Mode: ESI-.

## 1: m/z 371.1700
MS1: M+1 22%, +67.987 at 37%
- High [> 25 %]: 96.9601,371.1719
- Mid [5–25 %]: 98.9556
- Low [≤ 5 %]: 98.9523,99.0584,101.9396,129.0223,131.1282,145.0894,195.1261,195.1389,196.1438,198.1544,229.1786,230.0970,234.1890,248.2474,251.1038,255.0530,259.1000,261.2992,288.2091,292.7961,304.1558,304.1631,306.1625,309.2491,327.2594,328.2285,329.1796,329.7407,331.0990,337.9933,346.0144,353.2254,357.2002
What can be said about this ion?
Tentatively epiandrosterone sulfate, CC12CCC3C(CCC4CC(OS(=O)(=O)O)CCC43C)C1CCC2=O (C19H30O5S, [M-H]-). Class: Steroids and steroid derivatives. The selected precursor is its M+2 isotope peak. (p = 0.67). Elutes at 7.2 min. Energy setting: 15.

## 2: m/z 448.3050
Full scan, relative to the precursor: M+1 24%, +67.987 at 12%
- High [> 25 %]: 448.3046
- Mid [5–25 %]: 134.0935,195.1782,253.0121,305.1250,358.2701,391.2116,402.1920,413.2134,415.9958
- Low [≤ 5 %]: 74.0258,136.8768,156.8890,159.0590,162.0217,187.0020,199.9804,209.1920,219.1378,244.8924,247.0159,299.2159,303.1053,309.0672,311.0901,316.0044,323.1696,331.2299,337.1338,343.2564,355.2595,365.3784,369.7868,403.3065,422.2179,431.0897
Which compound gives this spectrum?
Best ion formula, uncertain: C26H42NO5-. A better scan would help confirm this. Elutes at 7.3 min. Energy setting: 15.

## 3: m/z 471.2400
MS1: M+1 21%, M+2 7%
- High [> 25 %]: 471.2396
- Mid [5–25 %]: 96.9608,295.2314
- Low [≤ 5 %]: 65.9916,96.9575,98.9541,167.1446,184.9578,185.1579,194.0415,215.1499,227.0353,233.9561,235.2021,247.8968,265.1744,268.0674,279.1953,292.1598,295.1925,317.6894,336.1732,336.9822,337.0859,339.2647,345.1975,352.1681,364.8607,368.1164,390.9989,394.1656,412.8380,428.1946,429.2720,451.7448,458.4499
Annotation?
The ion is C24H39O7S-. A better scan would help confirm this. Elutes at 7.3 min. Energy setting: 15.

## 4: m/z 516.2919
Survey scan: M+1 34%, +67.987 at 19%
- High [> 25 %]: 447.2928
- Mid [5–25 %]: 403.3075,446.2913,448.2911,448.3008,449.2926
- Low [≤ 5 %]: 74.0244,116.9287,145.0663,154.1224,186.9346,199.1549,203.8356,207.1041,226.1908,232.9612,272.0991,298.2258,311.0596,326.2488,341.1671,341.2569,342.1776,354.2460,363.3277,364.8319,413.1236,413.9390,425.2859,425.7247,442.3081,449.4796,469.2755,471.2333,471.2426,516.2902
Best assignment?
Best ion formula, uncertain: C27H43NNaO7-. Another ion of the same compound would help confirm this. Elutes at 7.3 min. Energy setting: 15.

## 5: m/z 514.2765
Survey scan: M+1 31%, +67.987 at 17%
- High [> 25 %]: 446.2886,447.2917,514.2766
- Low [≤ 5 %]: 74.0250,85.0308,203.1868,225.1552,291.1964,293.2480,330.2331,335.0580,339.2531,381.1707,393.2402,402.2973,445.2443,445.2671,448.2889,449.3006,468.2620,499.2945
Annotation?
Best ion formula, uncertain: C27H41NNaO7-. Another ion of the same compound would help confirm this. (p = 0.50). Elutes at 7.3 min. Energy setting: 15.

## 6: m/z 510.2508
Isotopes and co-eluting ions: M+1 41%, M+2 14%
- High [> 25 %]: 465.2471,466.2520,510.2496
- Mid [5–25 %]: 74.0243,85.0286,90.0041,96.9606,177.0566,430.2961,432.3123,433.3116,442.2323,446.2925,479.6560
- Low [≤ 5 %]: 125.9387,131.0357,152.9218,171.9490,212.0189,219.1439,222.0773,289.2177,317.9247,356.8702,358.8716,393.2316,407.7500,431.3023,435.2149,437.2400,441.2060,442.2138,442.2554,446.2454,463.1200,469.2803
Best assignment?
Best ion formula, uncertain: C26H40NO7S-. A better scan would help confirm this. Elutes at 7.4 min. Energy setting: 15.

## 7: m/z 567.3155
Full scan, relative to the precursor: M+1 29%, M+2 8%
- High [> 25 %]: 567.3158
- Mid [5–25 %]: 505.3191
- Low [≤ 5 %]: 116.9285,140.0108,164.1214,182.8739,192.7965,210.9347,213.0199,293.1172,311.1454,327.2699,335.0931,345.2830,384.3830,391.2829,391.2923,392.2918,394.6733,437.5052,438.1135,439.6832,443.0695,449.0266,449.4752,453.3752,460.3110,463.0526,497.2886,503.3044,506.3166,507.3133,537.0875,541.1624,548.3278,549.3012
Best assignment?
Best ion formula, uncertain: C30H47O10-. A better scan would help confirm this. Elutes at 7.4 min. Energy setting: 15.

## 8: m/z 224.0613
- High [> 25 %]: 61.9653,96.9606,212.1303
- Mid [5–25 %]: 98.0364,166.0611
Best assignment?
Likely multiply charged ion. Another ion of the same compound would help confirm this. (p = 0.90). Elutes at 7.4 min. Energy setting: 15.

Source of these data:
Mass spectrometer: Waters SYNAPT G2-S
